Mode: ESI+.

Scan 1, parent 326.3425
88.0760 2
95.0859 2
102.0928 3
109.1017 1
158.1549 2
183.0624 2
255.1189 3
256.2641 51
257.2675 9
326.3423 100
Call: Peaks explained: 256.2641 C16H34NO+, 88.0760 C4H10NO+. Ion C21H44NO+, likely [M+H]+ of C21H43NO; structure open. Likely class: Fatty Acyls. (p = 0.95). RT 9.5 min.
Possible structures for C21H43NO [M+H]+ (probability): amylamine-C16:0, CCCCCCCCCCCCCCCC(=O)NCCCCC (0.16); N-(3-methylbutyl)hexadecanamide, CCCCCCCCCCCCCCCC(=O)NCCC(C)C (0.10); CCCCCCCCCCCCCCCC(=O)NCC(C)CC (in silico) (0.06); none of these (0.68)

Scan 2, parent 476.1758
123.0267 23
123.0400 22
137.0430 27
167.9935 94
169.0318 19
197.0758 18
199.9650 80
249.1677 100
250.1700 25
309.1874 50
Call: Not annotated. RT 9.5 min.

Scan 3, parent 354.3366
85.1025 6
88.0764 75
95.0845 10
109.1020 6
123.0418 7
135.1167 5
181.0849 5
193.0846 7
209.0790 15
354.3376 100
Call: Main product ions: 135.1167 C10H15+, 109.1020 C8H13+, 88.0764 C4H10NO+. Ion C22H44NO2+, likely [M+H]+ of C22H43NO2; structure open. (p = 0.82). RT 9.5 min.

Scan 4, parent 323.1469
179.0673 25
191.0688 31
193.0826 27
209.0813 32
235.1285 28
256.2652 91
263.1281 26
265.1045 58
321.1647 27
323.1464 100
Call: Assigned ions: 265.1045 C12H18NaO5+, 263.1281 C15H19O4+, 209.0813 C11H13O4+, 191.0688 C9H12NaO3+, 179.0673 C8H12NaO3+. Ion formula probably C15H24NaO6+. (p = 0.56). RT 9.5 min.

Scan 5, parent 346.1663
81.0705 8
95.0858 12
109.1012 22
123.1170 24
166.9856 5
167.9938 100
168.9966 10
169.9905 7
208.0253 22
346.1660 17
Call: Ion formula probably C19H24NO5+. The call may need more than this one scan. (p = 0.67). RT 9.6 min.

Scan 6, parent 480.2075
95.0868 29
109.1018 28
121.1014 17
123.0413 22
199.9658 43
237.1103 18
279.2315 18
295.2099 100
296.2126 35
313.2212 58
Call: Fragments with one fitting formula: 121.1014 C9H13+, 109.1018 C8H13+. RT 9.6 min.

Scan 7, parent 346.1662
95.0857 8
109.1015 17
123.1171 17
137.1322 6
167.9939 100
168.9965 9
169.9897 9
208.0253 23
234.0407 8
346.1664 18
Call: Ion formula probably C19H24NO5+. The call may need more than this one scan. (p = 0.77). RT 9.6 min.

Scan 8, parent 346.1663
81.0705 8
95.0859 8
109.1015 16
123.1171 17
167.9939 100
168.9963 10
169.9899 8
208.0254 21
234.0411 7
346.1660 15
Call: Ion formula probably C19H24NO5+. The call may need more than this one scan. (p = 0.72). RT 9.7 min.

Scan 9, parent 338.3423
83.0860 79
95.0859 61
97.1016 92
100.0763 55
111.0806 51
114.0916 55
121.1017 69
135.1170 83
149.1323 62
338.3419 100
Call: Main product ions: 149.1323 C11H17+, 135.1170 C10H15+, 121.1017 C9H13+, 97.1016 C7H13+, 95.0859 C7H11+, 83.0860 C6H11+. Ion C22H44NO+, likely [M+H]+ of C22H43NO; structure open. Likely class: Fatty Acyls. (p = 0.97). RT 9.7 min.

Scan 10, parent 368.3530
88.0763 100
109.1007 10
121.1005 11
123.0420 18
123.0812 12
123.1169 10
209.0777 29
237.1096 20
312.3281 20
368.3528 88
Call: Fragments with one fitting formula: 123.1169 C9H15+, 123.0812 C8H11O+, 88.0763 C4H10NO+. Candidate ion formulas, none certain: C23H46NO2+ (score 0.47, explains 39%). RT 9.9 min.

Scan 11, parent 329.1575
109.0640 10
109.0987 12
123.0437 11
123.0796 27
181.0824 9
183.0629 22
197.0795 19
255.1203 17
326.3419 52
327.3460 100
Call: Ion formula probably C14H26NaO7+. Another ion of the same compound would help confirm this. Some main peaks are unassigned, so the spectrum may be mixed. RT 9.9 min.

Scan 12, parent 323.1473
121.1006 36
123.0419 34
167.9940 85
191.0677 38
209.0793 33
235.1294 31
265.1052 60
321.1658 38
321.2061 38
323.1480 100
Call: Ion C15H24NaO6+, likely [M+Na]+ of C15H24O6; structure open. This scan alone may not settle the call. (p = 0.83). RT 10.0 min.

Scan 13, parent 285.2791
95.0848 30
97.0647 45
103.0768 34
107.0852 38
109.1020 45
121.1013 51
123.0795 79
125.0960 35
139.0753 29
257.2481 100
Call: Mass differences fit C2H4 to 257.2481. Fragments: 257.2481 C16H33O2+, 121.1013 C9H13+, 109.1020 C8H13+. The ion is C18H37O2+. RT 10.0 min.

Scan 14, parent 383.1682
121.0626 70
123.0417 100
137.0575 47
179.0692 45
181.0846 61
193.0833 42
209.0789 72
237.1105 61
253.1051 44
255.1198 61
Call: Mass differences fit C6H10O4 to 237.1105. Fragments: 255.1198 C11H20NaO5+, 237.1105 C11H18NaO4+, 209.0789 C9H14NaO4+, 121.0626 C6H10NaO+. Ion C17H28NaO8+, likely [M+Na]+ of C17H28O8; structure open. (p = 0.85). RT 10.0 min.

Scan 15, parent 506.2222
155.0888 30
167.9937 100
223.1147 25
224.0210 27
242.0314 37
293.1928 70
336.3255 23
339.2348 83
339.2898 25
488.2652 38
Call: No confident match or formula. RT 10.1 min.

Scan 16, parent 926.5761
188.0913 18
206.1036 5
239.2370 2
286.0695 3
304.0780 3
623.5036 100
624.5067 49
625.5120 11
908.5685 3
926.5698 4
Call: Peaks explained: 206.1036 C8H16NO5+, 188.0913 C8H14NO4+. [M+H]+ of C49H84NO13P; a weak lead is CCC=CCC=CCC=CCC=CCC=CCC=CCCC(=O)OC(COC(=O)CCCCCCCCCCCCCCC)COP(=O)(O)OCCNCC1(O)OCC(O)C(O)C1O or something close to it. Likely class: Glycerophospholipids. (p = 0.56). RT 10.2 min.
Possible structures for C49H84NO13P [M+H]+ (probability): CCC=CCC=CCC=CCC=CCC=CCC=CCCC(=O)OC(COC(=O)CCCCCCCCCCCCCCC)COP(=O)(O)OCCNCC1(O)OCC(O)C(O)C1O (0.56); none of these (0.44)

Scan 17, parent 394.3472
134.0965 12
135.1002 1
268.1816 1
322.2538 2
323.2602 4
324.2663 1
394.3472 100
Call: Fragment formulas: 322.2538 C23H32N+, 134.0965 C9H12N+. [M+H]+ of C28H43N, probably DODPA, CC(C)(C)CC(C)(C)c1ccc(Nc2ccc(C(C)(C)CC(C)(C)C)cc2)cc1. Likely class: Benzene and substituted derivatives. (p = 0.71). RT 10.3 min.
Possible structures for C28H43N [M+H]+ (probability): DODPA, CC(C)(C)CC(C)(C)c1ccc(Nc2ccc(C(C)(C)CC(C)(C)C)cc2)cc1 (0.71); CCCCCC(C)(C)c1ccc(Nc2ccc(C(C)(C)CCCCC)cc2)cc1 (0.12); CCC(C)(C)C(C)(C)c1ccc(Nc2ccc(C(C)(C)C(C)(C)CC)cc2)cc1 (0.04); none of these (0.13)

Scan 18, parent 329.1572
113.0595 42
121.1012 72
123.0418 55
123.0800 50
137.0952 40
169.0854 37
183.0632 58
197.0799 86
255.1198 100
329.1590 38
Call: Fragments with one fitting formula: 121.1012 C9H13+. RT 10.4 min.

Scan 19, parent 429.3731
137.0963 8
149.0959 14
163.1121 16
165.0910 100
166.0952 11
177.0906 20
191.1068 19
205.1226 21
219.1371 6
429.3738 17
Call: Peaks explained: 205.1226 C13H17O2+, 165.0910 C10H13O2+. Ion C29H49O2+, likely [M+H]+ of C29H48O2; structure open. Likely class: Prenol lipids. (p = 0.72). RT 10.4 min.
Possible structures for C29H48O2 [M+H]+ (probability): C=C(C)CCCC(C)CCCC(C)CCCC1(C)CCc2c(C)c(O)c(C)c(C)c2O1 (0.30); C=C(C)C(CCC(C)CCCC(C)C)CCC1(C)CCc2c(C)c(O)c(C)c(C)c2O1 (0.03); none of these (0.67)

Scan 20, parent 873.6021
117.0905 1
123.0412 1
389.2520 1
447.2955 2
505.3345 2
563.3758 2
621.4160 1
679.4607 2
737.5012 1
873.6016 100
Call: No confident match or formula. RT 10.4 min.

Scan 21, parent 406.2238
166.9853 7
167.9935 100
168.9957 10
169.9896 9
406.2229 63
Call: Ion formula probably C23H36NOS2+. (p = 0.50). RT 10.5 min.
Possible structures for C23H35NOS2 [M+H]+ (probability): CCCCCCCCCCCCCCCC(=O)Sc1nc2ccccc2s1 (in silico) (0.15); none of these (0.85)

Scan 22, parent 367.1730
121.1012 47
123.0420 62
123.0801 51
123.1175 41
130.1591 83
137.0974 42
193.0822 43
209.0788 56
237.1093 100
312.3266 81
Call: Main product ions: 237.1093 C11H18NaO4+, 209.0788 C9H14NaO4+, 123.0801 C8H11O+, 121.1012 C9H13+. Ion formula probably C17H28NaO7+. (p = 0.50). RT 10.5 min.

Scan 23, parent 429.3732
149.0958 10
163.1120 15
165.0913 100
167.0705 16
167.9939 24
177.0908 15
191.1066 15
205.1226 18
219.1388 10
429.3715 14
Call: Ion formula probably C29H49O2+. (p = 0.58). RT 10.5 min.
Possible structures (probability): Cc1c(C)c2c(c(C)c1O)C=CC(C)(CCCC(C)CCCC(C)CCCC(C)C)O2 as [M+H]+ (0.30); Tocopherylquinone, CC1=C(C)C(=O)C(CCC(C)(O)CCCC(C)CCCC(C)CCCC(C)C)=C(C)C1=O as [M+H-H2O]+ (0.07); none of these (0.63)

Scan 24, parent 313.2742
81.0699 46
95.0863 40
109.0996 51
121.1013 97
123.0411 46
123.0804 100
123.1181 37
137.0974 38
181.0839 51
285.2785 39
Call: Mass differences fit CO to 285.2785. Ion C19H37O3+, likely [M+H]+ of C19H36O3; structure open. RT 10.5 min.

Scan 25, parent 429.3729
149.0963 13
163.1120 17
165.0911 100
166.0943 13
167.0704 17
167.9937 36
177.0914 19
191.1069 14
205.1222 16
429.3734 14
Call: Fragment formulas: 205.1222 C13H17O2+, 177.0914 C11H13O2+, 165.0911 C10H13O2+, 163.1120 C11H15O+. Ion formula probably C29H49O2+. (p = 0.58). RT 10.6 min.
Possible structures (probability): Cc1c(C)c2c(c(C)c1O)C=CC(C)(CCCC(C)CCCC(C)CCCC(C)C)O2 as [M+H]+ (0.30); Tocopherylquinone, CC1=C(C)C(=O)C(CCC(C)(O)CCCC(C)CCCC(C)CCCC(C)C)=C(C)C1=O as [M+H-H2O]+ (0.07); none of these (0.63)

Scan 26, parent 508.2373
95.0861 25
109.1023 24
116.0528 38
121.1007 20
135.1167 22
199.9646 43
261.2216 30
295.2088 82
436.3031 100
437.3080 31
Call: Fragments with one fitting formula: 135.1167 C10H15+, 121.1007 C9H13+, 95.0861 C7H11+. RT 10.6 min.

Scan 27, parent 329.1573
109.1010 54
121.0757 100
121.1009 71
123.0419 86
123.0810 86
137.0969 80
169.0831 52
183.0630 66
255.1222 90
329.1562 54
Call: Ion formula probably C14H26NaO7+. Another ion of the same compound would help confirm this. (p = 0.56). RT 10.6 min.

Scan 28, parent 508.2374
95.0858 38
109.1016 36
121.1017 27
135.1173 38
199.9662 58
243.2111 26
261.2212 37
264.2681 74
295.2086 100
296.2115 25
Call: Fragments with one fitting formula: 135.1173 C10H15+, 109.1016 C8H13+, 95.0858 C7H11+. RT 10.6 min.

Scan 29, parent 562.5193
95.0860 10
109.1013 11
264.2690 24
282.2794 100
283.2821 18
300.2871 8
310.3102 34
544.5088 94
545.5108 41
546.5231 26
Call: Mass differences fit H2O to 544.5088. Assigned ions: 544.5088 C36H66NO2+, 282.2794 C18H36NO+. A weak lead: Cer 36:3;O2, C36H67NO3, [M+H]+. (p = 0.54). RT 10.6 min.

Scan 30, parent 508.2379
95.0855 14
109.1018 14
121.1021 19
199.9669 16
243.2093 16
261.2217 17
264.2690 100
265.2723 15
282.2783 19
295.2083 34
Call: Fragments with one fitting formula: 109.1018 C8H13+, 95.0855 C7H11+. RT 10.7 min.

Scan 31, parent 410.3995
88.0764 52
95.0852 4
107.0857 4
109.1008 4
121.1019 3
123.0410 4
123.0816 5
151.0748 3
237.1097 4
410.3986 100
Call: Candidate ion formulas, none certain: C26H52NO2+ (score 0.60, explains 60%). The first would be C26H51NO2 as [M+H]+. Under C26H52NO2+: assigned ions: 123.0816 C8H11O+, 109.1008 C8H13+, 95.0852 C7H11+, 88.0764 C4H10NO+. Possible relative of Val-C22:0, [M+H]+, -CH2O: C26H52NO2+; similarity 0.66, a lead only. RT 10.7 min.

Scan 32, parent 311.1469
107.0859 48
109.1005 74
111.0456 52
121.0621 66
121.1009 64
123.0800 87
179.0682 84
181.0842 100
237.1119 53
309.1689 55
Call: Ion formula probably C14H24NaO6+. This scan alone may not settle the call. (p = 0.64). RT 10.7 min.

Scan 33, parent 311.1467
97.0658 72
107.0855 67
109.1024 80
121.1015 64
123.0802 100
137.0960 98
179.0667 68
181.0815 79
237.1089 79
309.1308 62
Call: Ion formula probably C14H24NaO6+. The call may need more than this one scan. (p = 0.65). RT 10.8 min.

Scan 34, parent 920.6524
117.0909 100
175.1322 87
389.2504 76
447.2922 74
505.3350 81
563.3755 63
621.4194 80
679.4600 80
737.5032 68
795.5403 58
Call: Fragments with one fitting formula: 117.0909 C6H13O2+. RT 10.8 min.

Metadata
Source given for the study: food metagenome
Acquired on: maXis
Material: food and beverage
Extract: ethanol
Method: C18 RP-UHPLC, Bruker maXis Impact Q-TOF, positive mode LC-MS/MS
Data set: Global Foodomics dataset 3500
